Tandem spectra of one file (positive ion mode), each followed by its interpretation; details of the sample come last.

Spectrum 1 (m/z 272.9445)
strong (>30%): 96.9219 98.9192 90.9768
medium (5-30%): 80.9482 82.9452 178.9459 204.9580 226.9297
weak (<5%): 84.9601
Reads as inorganic or metal-containing ion. (p = 0.80). Observed at 0.6 min.

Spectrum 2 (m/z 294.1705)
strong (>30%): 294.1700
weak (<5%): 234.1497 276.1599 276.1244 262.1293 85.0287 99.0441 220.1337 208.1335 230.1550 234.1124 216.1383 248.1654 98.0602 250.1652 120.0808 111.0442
Fragments with one fitting formula: 120.0808 C8H10N+, 111.0442 C6H7O2+, 99.0441 C5H7O2+, 98.0602 C5H8NO+, 85.0287 C4H5O2+. Observed at 0.7 min.

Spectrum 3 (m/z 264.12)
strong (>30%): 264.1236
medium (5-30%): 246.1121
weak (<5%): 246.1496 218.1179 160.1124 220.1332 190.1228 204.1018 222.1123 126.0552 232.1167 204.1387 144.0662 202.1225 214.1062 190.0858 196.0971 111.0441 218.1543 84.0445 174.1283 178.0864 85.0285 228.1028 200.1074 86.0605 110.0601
Fragments with one fitting formula: 144.0662 C6H10NO3+, 126.0552 C6H8NO2+, 111.0441 C6H7O2+, 110.0601 C6H8NO+, 86.0605 C4H8NO+, 85.0285 C4H5O2+, 84.0445 C4H6NO+. Observed at 0.7 min.

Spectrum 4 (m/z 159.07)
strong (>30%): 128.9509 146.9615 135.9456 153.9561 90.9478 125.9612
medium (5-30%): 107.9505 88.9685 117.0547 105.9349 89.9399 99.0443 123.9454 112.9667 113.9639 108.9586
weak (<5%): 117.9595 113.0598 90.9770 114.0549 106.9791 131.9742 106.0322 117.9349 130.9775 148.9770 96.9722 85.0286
Reads as inorganic or metal-containing ion. (p = 0.80). Observed at 0.5 min.

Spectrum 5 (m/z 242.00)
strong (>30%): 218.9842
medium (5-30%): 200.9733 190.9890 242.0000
Reads as inorganic or metal-containing ion. (p = 0.80). Observed at 0.6 min.

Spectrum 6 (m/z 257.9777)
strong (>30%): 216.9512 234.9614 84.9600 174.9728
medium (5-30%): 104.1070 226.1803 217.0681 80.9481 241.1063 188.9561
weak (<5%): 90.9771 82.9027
Reads as inorganic or metal-containing ion. (p = 0.80). Observed at 0.6 min.

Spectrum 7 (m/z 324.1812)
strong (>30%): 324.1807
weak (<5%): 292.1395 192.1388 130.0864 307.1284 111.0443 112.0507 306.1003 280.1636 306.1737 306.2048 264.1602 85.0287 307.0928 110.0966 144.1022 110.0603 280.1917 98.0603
Fragments with one fitting formula: 144.1022 C7H14NO2+, 130.0864 C6H12NO2+, 112.0507 C4H6N3O+, 111.0443 C6H7O2+, 110.0966 C7H12N+, 110.0603 C6H8NO+, 98.0603 C5H8NO+, 85.0287 C4H5O2+. Observed at 0.7 min.

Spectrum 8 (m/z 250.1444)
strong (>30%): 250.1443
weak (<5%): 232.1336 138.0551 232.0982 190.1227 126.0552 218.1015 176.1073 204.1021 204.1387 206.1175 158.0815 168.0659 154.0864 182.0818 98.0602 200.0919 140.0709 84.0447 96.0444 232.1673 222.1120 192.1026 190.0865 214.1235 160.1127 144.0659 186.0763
Fragments with one fitting formula: 168.0659 C8H10NO3+, 160.1127 C11H14N+, 158.0815 C7H12NO3+, 154.0864 C8H12NO2+, 144.0659 C6H10NO3+, 140.0709 C7H10NO2+, 138.0551 C7H8NO2+, 126.0552 C6H8NO2+, 98.0602 C5H8NO+, 96.0444 C5H6NO+, 84.0447 C4H6NO+. Observed at 0.7 min.

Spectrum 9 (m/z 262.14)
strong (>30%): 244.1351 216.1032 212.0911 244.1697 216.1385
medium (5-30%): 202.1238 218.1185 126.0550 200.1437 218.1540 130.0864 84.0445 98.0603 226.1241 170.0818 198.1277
Fragments with one fitting formula: 170.0818 C8H12NO3+, 130.0864 C6H12NO2+, 126.0550 C6H8NO2+, 98.0603 C5H8NO+, 84.0445 C4H6NO+. Observed at 0.7 min.

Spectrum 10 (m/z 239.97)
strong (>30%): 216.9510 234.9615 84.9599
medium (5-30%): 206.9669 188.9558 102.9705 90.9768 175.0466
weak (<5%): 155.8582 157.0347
Reads as inorganic or metal-containing ion. (p = 0.80). Observed at 0.6 min.

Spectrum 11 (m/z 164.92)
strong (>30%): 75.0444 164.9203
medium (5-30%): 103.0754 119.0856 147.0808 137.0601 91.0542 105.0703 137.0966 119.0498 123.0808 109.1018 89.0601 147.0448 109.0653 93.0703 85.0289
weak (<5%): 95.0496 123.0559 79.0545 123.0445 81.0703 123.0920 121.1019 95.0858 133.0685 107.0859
Unknown. Observed at 0.6 min.

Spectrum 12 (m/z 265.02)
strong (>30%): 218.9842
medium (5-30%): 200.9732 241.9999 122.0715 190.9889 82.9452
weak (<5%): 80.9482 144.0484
Reads as inorganic or metal-containing ion. This scan alone may not settle the call. (p = 0.76). Observed at 0.6 min.

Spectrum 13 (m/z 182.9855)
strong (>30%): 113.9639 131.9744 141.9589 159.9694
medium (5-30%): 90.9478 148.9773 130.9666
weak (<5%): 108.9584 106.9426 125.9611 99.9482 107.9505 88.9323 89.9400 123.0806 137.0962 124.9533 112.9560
Reads as inorganic or metal-containing ion. (p = 0.80). Observed at 0.5 min.

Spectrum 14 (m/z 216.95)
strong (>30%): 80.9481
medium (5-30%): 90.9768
Reads as inorganic or metal-containing ion. (p = 0.80). Observed at 0.6 min.

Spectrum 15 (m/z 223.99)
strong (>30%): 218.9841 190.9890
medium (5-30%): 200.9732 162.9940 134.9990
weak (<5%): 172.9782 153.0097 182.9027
Reads as metal adduct ion. (p = 0.58). Observed at 0.6 min.

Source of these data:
Source given for the study: environmental samples
Instrument: Q Exactive
Preparation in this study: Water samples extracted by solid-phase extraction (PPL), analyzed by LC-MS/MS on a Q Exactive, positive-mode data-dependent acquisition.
Setting: coral reef, Moorea
Material: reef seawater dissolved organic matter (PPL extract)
Extract: solid-phase extraction (PPL)
Dataset: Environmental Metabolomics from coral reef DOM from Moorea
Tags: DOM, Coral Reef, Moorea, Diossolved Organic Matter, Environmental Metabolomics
